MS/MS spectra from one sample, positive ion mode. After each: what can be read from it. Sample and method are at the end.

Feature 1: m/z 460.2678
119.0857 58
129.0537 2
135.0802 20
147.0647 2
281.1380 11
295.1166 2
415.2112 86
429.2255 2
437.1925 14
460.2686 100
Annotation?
Ion formula probably C26H38NO6+. Confidence 0.59. RT = 0.8 min.
Assigned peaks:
  460.2686 precursor
  415.2112 C24H31O6+ loss of C2H7N
  281.1380 C15H21O5+ loss of C11H17NO
  135.0802 C9H11O+
  119.0857 C9H11+

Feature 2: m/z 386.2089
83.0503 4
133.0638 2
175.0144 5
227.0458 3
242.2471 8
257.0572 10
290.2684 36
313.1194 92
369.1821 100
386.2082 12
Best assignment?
Ion formula probably C19H33NO5P+. Confidence 0.57. RT = 0.8 min.
Assigned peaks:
  386.2082 precursor
  369.1821 C19H30O5P+ loss of NH3
  313.1194 C15H22O5P+ loss of C4H11N
  257.0572 C11H14O5P+ loss of C8H19N
  175.0144 C6H8O4P+

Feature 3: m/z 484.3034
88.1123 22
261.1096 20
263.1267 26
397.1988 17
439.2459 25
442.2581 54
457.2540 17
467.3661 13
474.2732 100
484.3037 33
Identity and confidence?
Precursor loses C3H6 to 442.2581, C2H7N to 439.2459. Small ions: 88.1123 C5H14N+. Formula: undetermined. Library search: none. RT = 0.9 min

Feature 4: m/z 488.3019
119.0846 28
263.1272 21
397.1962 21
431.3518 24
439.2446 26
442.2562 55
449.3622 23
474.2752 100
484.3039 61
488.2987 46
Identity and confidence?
Small ions: 119.0846 C9H11+. Formula: undetermined. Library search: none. RT = 0.9 min

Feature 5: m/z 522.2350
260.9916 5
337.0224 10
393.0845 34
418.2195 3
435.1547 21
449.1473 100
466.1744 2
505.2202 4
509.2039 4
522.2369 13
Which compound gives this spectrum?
Tentative formulas, best first: C23H40NO10S+ 0.35. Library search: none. RT = 0.9 min

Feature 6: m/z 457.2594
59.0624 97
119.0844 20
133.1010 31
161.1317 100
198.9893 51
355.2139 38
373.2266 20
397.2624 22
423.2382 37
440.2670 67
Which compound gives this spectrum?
Small ions: 161.1317 C12H17+, 133.1010 C10H13+. Formula: undetermined. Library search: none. RT = 1.0 min

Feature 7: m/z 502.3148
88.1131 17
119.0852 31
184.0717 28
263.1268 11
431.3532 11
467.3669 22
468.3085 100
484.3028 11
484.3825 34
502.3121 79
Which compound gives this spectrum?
Precursor loses H2O to 484.3028. Small ions: 119.0852 C9H11+. Formula: undetermined. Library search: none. RT = 1.1 min

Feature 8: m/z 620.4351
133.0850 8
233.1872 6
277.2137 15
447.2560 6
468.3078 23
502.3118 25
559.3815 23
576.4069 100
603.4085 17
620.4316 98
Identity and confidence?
Ion formula probably C32H62NO10+. Confidence 0.76. RT = 1.1 min.
Assigned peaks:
  620.4316 precursor
  603.4085 C32H59O10+ loss of NH3
  576.4069 C30H58NO9+ loss of C2H4O
  559.3815 C30H55O9+ loss of C2H7NO
  502.3118 C26H46O9+•
  447.2560 C22H39O9+ loss of C10H23NO
  133.0850 C6H13O3+

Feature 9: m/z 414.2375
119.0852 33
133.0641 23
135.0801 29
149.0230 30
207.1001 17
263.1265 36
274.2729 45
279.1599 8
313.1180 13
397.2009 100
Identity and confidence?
Small ions: 119.0852 C9H11+. Formula: undetermined. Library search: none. RT = 1.1 min

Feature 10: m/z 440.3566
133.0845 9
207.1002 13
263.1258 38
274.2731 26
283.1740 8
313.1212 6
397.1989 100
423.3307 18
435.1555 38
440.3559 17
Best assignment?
Ion formula probably C22H50NO7+. A better scan would help confirm this. Some main peaks are unassigned, so the spectrum may be mixed. RT = 1.2 min

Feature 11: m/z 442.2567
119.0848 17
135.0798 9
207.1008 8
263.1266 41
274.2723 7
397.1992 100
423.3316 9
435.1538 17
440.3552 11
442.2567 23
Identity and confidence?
Precursor loses C2H7N to 397.1992. Small ions: 119.0848 C9H11+. Tentative formulas, best first: C19H41NO8P+ 0.18. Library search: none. RT = 1.2 min

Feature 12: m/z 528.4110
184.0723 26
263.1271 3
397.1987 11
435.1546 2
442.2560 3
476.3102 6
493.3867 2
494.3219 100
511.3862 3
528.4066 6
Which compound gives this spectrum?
Ion formula probably C26H58NO9+. A better scan would help confirm this. Some main peaks are unassigned, so the spectrum may be mixed. RT = 1.2 min

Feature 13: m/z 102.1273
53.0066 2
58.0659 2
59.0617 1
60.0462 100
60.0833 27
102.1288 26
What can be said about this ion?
Ion formula probably C6H16N+. Some main peaks are unassigned, so the spectrum may be mixed. RT = 1.2 min

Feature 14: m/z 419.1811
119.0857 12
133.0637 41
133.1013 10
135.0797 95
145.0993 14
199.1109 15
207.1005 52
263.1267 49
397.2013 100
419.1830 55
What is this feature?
Ion formula probably C24H28NaO5+. Confidence 0.61. RT = 1.2 min.
Chance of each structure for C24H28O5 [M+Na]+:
  C#CCOCC(O)COc1ccc(C(C)(C)c2ccc(OCC3CO3)cc2)cc1: 7%
  CC12CCC(=O)C=C1CC(C(=O)C=O)C1C2=CCC2(C)C1CCC21CCC(=O)O1: 7%
  not listed: 86%
Assigned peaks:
  419.1830 precursor
  263.1267 C15H19O4+ loss of C9H9NaO
  207.1005 C12H15O3+
  199.1109 C14H15O+
  135.0797 C9H11O+
  133.1013 C10H13+
  133.0637 C9H9O+
  119.0857 C9H11+

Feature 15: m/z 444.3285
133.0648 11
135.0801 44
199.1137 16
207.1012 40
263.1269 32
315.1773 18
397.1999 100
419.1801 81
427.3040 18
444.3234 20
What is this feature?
Ion formula probably C24H46NO6+. A better scan would help confirm this. Some main peaks are unassigned, so the spectrum may be mixed. RT = 1.2 min

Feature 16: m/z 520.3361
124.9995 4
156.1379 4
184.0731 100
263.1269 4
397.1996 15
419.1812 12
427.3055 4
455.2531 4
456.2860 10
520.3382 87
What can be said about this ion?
Ion formula probably C26H51NO7P+. Confidence 0.55. RT = 1.2 min.
Assigned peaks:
  520.3382 precursor
  456.2860 C24H43NO5P+ loss of C2H8O2
  263.1269 C15H19O4+
  184.0731 C5H15NO4P+
  124.9995 C2H6O4P+

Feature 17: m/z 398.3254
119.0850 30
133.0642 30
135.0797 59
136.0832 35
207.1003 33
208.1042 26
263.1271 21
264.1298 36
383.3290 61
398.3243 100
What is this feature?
Ion formula probably C23H44NO4+. RT = 1.2 min

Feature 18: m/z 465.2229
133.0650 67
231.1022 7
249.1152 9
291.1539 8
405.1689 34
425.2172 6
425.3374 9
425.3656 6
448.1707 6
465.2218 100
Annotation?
Ion formula probably C26H34NaO6+. A better scan would help confirm this. Confidence 0.76. RT = 1.3 min.
Assigned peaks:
  465.2218 precursor
  405.1689 C23H26NaO5+ loss of C3H8O
  231.1022 C14H15O3+
  133.0650 C9H9O+

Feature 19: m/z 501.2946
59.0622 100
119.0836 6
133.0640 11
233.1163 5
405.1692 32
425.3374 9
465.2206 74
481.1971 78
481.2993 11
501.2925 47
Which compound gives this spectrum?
Ion formula probably C28H41N2O6+. Another ion of the same compound would help confirm this. Some main peaks are unassigned, so the spectrum may be mixed. RT = 1.3 min

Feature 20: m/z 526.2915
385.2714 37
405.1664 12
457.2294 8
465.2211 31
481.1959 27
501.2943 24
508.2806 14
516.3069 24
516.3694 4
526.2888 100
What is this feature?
Ion formula probably C27H45NO7P+. RT = 1.3 min

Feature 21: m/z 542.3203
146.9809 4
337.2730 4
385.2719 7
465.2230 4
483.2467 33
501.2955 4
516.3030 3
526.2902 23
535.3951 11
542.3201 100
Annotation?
A weak lead: LPC 18:2, C26H50NO7P, [M+Na]+. Confidence 0.59. RT = 1.3 min.
Assigned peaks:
  542.3201 precursor
  526.2902 C25H46NNaO7P+ loss of CH4
  516.3030 C24H48NNaO7P+ loss of C2H2
  483.2467 C23H41NaO7P+ loss of C3H9N
  337.2730 C21H37O3+
  146.9809 C2H5NaO4P+

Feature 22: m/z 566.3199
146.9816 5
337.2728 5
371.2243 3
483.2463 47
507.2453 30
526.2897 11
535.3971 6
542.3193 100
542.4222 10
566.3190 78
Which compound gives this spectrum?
Composition C28H50NNaO7P+; not identified further. RT = 1.3 min

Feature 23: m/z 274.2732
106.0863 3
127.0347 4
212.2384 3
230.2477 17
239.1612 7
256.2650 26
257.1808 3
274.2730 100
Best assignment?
Composition C16H36NO2+; not identified further. A better scan would help confirm this. RT = 1.3 min

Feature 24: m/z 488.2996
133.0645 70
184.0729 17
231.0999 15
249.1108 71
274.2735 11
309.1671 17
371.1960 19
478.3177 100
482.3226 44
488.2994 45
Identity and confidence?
Ion formula probably C28H42NO6+. Confidence 0.50. RT = 1.3 min.
Assigned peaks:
  488.2994 precursor
  274.2735 C16H36NO2+
  249.1108 C14H17O4+
  231.0999 C14H15O3+
  184.0729 C9H12O4+•
  133.0645 C9H9O+

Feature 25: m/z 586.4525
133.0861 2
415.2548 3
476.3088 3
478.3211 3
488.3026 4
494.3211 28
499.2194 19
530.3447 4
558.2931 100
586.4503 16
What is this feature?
Ion formula probably C29H64NO10+. A better scan would help confirm this. Some main peaks are unassigned, so the spectrum may be mixed. RT = 1.3 min

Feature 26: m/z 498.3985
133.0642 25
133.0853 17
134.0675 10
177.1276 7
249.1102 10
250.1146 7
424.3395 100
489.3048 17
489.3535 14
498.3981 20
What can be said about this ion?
Composition C25H56NO8+; not identified further. A better scan would help confirm this. RT = 1.4 min

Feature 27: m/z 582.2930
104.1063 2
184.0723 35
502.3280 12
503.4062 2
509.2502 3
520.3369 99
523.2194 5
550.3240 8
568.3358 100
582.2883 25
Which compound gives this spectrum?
Ion formula probably C28H50KNO7P+. Another ion of the same compound would help confirm this. Some main peaks are unassigned, so the spectrum may be mixed. RT = 1.4 min

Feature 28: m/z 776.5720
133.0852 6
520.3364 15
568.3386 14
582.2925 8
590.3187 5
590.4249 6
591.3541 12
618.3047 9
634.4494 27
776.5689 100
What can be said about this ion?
Ion formula probably C38H82NO14+. The call may need more than this one scan. RT = 1.4 min

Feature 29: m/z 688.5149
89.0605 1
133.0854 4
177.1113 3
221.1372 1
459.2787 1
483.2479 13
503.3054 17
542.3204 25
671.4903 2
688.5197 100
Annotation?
Ion C34H74NO12+, likely [M+NH4]+ of C34H70O12; structure open. RT = 1.5 min

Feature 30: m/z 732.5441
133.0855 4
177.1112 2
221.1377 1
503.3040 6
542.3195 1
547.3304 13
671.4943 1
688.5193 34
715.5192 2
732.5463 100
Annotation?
Ion formula probably C36H78NO13+. A better scan would help confirm this. RT = 1.5 min

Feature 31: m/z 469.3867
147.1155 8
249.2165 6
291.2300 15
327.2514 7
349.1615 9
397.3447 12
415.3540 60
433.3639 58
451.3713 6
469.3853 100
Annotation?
Precursor loses 3 H2O to 415.3540. Formula: undetermined. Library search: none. RT = 1.5 min

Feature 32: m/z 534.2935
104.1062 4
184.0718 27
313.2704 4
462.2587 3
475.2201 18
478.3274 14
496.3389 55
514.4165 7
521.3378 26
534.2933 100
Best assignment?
Precursor loses C3H9N to 475.2201. Small ions: 104.1062 C5H14NO+. Formula: undetermined. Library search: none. RT = 1.6 min

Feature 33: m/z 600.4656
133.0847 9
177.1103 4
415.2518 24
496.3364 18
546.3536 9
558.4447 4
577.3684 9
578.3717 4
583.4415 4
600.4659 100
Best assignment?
Tentatively Polidocanol, CCCCCCCCCCCCOCCOCCOCCOCCOCCOCCOCCOCCOCCO or a related isomer (C30H62O10, [M+NH4]+). RT = 1.6 min

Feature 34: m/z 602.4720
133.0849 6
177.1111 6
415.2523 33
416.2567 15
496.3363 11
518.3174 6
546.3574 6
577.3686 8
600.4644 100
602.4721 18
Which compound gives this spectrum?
Ion C30H66NO10+, likely [M+NH4]+ of C30H62O10; structure open. The selected precursor is its M+2 isotope peak. Confidence 0.73. RT = 1.6 min

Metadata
Sample origin: Homo sapiens
Study design: Human plasma lipidomics after dietary interventions: a saturated versus monounsaturated fat diet for 4 weeks, or overfeeding for 2 weeks. Runs are mostly individual plasma samples plus reference pooled samples.
Sample: material: plasma
Project: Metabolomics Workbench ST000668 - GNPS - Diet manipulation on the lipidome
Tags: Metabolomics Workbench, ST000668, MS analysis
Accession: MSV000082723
